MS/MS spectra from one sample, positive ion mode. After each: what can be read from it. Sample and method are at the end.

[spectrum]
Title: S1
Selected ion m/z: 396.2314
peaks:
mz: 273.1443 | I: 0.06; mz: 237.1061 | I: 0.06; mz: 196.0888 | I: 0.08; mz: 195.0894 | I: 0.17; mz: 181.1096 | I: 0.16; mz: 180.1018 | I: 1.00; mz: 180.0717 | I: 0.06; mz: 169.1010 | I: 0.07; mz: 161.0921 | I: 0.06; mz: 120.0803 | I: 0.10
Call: By mass alone: 169.1010 C13H13+, 161.0921 C6H13N2O3+, 120.0803 C8H10N+. No formula scored well. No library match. tR 229 s.

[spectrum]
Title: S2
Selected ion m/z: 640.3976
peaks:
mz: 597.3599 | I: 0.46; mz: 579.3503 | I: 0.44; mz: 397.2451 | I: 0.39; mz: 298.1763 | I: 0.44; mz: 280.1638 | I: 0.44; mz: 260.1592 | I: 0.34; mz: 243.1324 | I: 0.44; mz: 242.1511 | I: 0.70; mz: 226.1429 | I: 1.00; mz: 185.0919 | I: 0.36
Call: No formula scored well. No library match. tR 365 s.

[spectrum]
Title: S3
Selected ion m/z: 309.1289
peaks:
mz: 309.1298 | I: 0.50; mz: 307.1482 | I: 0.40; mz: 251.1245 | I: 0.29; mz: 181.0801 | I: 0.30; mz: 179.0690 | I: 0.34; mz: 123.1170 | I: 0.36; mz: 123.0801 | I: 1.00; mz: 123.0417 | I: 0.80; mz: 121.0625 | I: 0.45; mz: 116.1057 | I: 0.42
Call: Ion formula probably C11H21N2O8+. This spectrum alone may not be enough to confirm it. tR 555 s.

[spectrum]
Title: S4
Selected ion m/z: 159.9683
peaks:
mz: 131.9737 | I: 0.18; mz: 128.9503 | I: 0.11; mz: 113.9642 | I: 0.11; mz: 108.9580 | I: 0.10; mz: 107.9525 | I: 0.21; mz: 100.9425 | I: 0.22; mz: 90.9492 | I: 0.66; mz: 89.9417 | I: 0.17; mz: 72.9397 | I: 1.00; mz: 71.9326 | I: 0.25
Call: Reads as inorganic or metal-containing ion. tR 743 s.

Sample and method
Organism: Homo sapiens
MS platform: maXis
Preparation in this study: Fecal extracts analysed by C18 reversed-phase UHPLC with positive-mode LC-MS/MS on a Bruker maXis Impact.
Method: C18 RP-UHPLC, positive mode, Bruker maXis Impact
Material: feces
Treatment: baseline before ketone supplementation
Time: baseline
Study: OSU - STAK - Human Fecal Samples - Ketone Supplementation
Keywords: fecal, ketone, human
MassIVE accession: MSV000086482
